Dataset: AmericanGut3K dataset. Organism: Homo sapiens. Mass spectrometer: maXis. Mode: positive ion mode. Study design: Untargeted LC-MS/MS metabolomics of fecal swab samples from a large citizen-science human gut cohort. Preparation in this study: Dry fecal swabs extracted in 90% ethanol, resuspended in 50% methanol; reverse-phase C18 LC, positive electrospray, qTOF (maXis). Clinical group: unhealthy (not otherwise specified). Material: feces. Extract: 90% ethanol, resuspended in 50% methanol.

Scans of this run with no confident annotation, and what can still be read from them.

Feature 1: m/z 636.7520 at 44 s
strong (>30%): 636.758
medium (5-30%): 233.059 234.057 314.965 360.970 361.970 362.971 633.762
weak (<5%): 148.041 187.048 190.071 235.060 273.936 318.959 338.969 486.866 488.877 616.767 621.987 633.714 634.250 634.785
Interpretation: Likely inorganic or metal-containing ion.

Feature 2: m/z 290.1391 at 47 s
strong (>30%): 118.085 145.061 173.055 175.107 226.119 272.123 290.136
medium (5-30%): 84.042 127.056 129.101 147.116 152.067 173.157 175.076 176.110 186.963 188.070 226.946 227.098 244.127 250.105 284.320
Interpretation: Ion formula probably C16H20NO4+. Much of the strong signal is not assigned to this ion.

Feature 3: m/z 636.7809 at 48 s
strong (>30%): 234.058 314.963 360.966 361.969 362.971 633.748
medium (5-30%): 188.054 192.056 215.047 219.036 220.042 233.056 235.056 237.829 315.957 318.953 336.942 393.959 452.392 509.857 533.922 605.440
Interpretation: Likely inorganic or metal-containing ion.

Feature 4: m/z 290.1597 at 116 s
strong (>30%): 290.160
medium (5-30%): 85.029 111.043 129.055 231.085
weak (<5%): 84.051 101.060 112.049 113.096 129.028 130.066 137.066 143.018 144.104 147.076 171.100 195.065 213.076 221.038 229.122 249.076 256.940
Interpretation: Composition C13H24NO6+; not identified further. A better scan would help confirm this.
Peak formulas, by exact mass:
  290.160 C13H24NO6+ (precursor)
  231.085 C10H15O6+ loss of C3H9N
  213.076 C10H13O5+ loss of C3H11NO
  195.065 C10H11O4+ loss of C3H13NO2
  171.100 C9H15O3+
  113.096 C7H13O+
  111.043 C6H7O2+
  101.060 C5H9O2+
  85.029 C4H5O2+

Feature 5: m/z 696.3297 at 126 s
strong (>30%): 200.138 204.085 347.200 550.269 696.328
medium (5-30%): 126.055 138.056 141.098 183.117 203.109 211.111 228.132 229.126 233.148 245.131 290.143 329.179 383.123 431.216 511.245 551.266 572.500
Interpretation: Ion formula probably C27H54NO19+. This ion alone may not settle the call.
Peak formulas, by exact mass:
  696.328 C27H54NO19+ (precursor)
  551.266 C25H43O13+
  550.269 C21H44NO15+
  347.200 C24H27O2+
  329.179 C13H29O9+
  245.131 C19H17+
  211.111 C15H15O+
  204.085 C8H14NO5+
  183.117 C14H15+

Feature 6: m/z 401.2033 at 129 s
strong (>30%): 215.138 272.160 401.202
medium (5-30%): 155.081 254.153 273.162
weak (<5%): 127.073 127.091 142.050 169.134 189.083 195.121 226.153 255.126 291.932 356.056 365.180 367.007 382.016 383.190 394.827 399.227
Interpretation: Losses from the precursor: C5H7NO3 to 272.160. Candidate ion formulas, none certain: C17H29N4O7+ 0.16. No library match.

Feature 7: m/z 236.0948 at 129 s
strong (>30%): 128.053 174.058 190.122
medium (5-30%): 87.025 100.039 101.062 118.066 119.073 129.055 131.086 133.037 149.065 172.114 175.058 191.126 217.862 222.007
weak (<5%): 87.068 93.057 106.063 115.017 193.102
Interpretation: Small ions: 118.066 C8H8N+, 100.039 C4H6NO2+. No formula scored well. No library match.

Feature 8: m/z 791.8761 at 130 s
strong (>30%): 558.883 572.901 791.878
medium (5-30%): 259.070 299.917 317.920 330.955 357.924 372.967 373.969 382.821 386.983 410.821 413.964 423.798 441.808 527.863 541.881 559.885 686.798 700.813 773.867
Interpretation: Losses from the precursor: H2O to 773.867, C3H9NO2 to 700.813. No formula scored well. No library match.

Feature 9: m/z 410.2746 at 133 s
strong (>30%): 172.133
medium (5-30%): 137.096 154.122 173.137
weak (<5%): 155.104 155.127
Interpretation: Candidate ion formulas, none certain: C19H40NO8+ 0.55. Assuming C19H40NO8+: assigned ions: 172.133 C9H18NO2+, 154.122 C9H16NO+, 137.096 C9H13O+. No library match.

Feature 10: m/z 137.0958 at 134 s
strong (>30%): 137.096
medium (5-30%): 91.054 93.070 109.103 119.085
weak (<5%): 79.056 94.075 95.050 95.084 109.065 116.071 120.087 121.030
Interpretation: Ion C9H13O+, likely [M+H]+ of C9H12O; structure open. A better scan would help confirm this.
Candidates, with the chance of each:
  Godecke, O=C1CC2(CCCCC2)CO1 as [M+H-H2O]+ (9%)
  3-cyclohexa-2,4-dien-1-ylpropanal, O=CCCC1C=CC=CC1 as [M+H]+ (4%)
  1,3-dimethylcyclohexa-2,5-diene-1-carbaldehyde, CC1=CC(C)(C=O)C=CC1 as [M+H]+ (4%)
  none of these (83%)
Peak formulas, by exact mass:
  137.096 C9H13O+ (precursor)
  119.085 C9H11+ loss of H2O
  109.065 C7H9O+ loss of C2H4
  93.070 C7H9+ loss of C2H4O
  91.054 C7H7+ loss of C2H6O

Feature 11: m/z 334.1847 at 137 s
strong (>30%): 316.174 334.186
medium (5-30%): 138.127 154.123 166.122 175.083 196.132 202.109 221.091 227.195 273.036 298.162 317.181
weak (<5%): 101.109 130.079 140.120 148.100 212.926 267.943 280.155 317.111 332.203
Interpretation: Ion C15H28NO7+, likely [M+H]+ of C15H27NO7; structure open. A better scan would help confirm this.
Peak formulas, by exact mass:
  334.186 C15H28NO7+ (precursor)
  316.174 C15H26NO6+ loss of H2O
  280.155 C15H22NO4+ loss of 3 H2O
  196.132 C11H18NO2+
  166.122 C10H16NO+
  138.127 C9H16N+

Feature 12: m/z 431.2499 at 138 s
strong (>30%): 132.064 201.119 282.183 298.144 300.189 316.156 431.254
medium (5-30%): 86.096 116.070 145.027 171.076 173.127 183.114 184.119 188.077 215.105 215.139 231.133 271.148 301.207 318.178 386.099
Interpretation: Small ions: 116.070 C5H10NO2+, 86.096 C5H12N+. No formula scored well. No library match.

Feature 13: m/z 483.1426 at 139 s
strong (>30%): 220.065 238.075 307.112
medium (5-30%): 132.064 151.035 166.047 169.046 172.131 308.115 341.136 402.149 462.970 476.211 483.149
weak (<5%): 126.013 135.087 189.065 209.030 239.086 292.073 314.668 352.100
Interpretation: Tentatively O=C(O)C1OC(OC(Cn2cncn2)(Cn2cncn2)c2ccc(F)cc2F)C(O)C(O)C1O or a related isomer (C19H20F2N6O7, [M+H]+). Likely class: Organooxygen compounds. A better scan would help confirm this.
Candidates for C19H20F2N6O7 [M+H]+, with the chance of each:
  O=C(O)C1OC(OC(Cn2cncn2)(Cn2cncn2)c2ccc(F)cc2F)C(O)C(O)C1O (60%)
  none of these (40%)
Peak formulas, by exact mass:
  238.075 C6H10F2N5O3+
  209.030 C7H5N4O4+
  189.065 C10H9N2O2+

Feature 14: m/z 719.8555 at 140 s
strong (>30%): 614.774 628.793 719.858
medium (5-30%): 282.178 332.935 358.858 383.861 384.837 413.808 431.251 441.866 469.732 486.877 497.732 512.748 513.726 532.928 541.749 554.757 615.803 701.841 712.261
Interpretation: Losses from the precursor: H2O to 701.841, C3H9NO2 to 628.793. No formula scored well. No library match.

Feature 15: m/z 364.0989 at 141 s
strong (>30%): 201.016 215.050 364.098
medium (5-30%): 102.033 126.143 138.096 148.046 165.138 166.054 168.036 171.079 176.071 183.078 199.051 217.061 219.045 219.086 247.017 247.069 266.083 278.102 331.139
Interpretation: No formula scored well. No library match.

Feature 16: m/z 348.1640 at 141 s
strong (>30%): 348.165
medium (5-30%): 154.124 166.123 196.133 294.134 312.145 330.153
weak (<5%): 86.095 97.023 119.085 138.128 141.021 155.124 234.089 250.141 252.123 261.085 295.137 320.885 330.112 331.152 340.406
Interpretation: Losses from the precursor: H2O to 330.153. Small ions: 119.085 C9H11+. No formula scored well. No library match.

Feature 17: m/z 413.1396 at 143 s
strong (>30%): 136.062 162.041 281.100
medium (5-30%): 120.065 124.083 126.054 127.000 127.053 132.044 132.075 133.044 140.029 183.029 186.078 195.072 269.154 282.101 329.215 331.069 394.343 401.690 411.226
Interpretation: Tentatively N6-Threonylcarbamoyladenosine, CC(O)C(NC(=O)Nc1ncnc2c1ncn2C1OC(CO)C(O)C1O)C(=O)O (C15H20N6O8, [M+H]+). Likely class: Purine nucleosides.
Candidates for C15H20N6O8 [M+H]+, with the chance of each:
  N6-Threonylcarbamoyladenosine, CC(O)C(NC(=O)Nc1ncnc2c1ncn2C1OC(CO)C(O)C1O)C(=O)O (52%)
  none of these (48%)
Peak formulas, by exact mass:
  195.072 C4H11N4O5+
  186.078 C9H8N5+
  162.041 C6H4N5O+
  136.062 C5H6N5+
  132.044 C8H6NO+
  127.000 C3HN3O3+•
  126.054 C6H8NO2+
  120.065 C4H10NO3+

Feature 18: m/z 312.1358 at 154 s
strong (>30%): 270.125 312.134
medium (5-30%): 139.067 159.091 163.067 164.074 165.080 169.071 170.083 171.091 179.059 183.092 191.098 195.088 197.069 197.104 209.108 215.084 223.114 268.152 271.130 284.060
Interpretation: [M+H]+ of C14H18FN3O4, probably CC(=O)NCC1CN(c2ccc(NCCO)c(F)c2)C(=O)O1.
Candidates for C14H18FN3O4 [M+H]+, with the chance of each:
  CC(=O)NCC1CN(c2ccc(NCCO)c(F)c2)C(=O)O1 (71%)
  none of these (29%)
Peak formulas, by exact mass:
  312.134 C14H19FN3O4+ (precursor)
  270.125 C12H17FN3O3+ loss of C2H2O
  215.084 C12H10FN3+•
  209.108 C11H14FN2O+
  197.069 C9H11NO4+•
  191.098 C11H12FN2+
  183.092 C9H12FN2O+
  179.059 C12H7N2+
  171.091 C11H11N2+
  170.083 C5H13FNO4+
  164.074 C9H9FN2+•
  139.067 C7H8FN2+

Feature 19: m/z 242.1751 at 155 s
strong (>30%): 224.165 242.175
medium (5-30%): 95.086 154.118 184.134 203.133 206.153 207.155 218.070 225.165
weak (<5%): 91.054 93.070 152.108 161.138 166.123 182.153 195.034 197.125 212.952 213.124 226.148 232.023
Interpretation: Ion formula probably C13H24NO3+. A better scan would help confirm this.
Peak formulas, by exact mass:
  242.175 C13H24NO3+ (precursor)
  224.165 C13H22NO2+ loss of H2O
  206.153 C13H20NO+ loss of 2 H2O
  95.086 C7H11+

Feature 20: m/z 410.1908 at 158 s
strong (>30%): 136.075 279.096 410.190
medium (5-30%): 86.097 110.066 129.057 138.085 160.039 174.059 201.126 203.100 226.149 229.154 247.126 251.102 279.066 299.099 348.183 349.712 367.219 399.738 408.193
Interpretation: Ion formula probably C19H28N3O7+.
Candidates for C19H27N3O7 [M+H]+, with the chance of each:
  Tyr-Asp-Leu, CC(C)CC(NC(=O)C(CC(=O)O)NC(=O)C(N)Cc1ccc(O)cc1)C(=O)O (21%)
  Tyr-Asp-Ile, CCC(C)C(NC(=O)C(CC(=O)O)NC(=O)C(N)Cc1ccc(O)cc1)C(=O)O (13%)
  Asp-Tyr-Ile, CCC(C)C(NC(=O)C(Cc1ccc(O)cc1)NC(=O)C(N)CC(=O)O)C(=O)O (3%)
  none of these (63%)
Peak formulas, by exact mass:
  410.190 C19H28N3O7+ (precursor)
  299.099 C13H17NO7+•
  279.096 C13H15N2O5+
  251.102 C12H15N2O4+
  229.154 C11H21N2O3+
  160.039 C9H6NO2+
  136.075 C8H10NO+

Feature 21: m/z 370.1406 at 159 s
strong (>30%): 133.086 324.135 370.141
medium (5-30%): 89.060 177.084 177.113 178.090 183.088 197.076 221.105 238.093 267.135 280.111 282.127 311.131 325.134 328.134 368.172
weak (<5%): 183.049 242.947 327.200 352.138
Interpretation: [M+H]+ of C16H20FN3O6, probably CC(=O)NCC1CN(c2ccc(N(CCO)CC(=O)O)c(F)c2)C(=O)O1.
Candidates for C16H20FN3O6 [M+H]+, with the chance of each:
  CC(=O)NCC1CN(c2ccc(N(CCO)CC(=O)O)c(F)c2)C(=O)O1 (73%)
  none of these (27%)
Peak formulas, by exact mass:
  370.141 C16H21FN3O6+ (precursor)
  324.135 C15H19FN3O4+ loss of CH2O2
  282.127 C15H19FO4+•
  238.093 C11H14N2O4+•
  89.060 C4H9O2+

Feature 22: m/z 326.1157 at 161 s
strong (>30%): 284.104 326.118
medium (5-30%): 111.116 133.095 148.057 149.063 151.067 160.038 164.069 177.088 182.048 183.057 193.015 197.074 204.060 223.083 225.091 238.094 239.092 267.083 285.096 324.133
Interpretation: Tentatively CC(=O)NCC1CN(c2ccc(NCC(=O)O)c(F)c2)C(=O)O1 (C14H16FN3O5, [M+H]+). A better scan would help confirm this.
Candidates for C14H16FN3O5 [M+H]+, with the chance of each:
  CC(=O)NCC1CN(c2ccc(NCC(=O)O)c(F)c2)C(=O)O1 (51%)
  none of these (49%)
Peak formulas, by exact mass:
  284.104 C12H15FN3O4+ loss of C2H2O
  239.092 C12H15O5+ loss of C2H2FN3
  238.094 C11H14N2O4+•
  225.091 C12H14FO3+
  204.060 C6H10N3O5+
  183.057 C8H8FN2O2+
  164.069 C9H10NO2+
  160.038 C9H6NO2+
  111.116 C8H15+
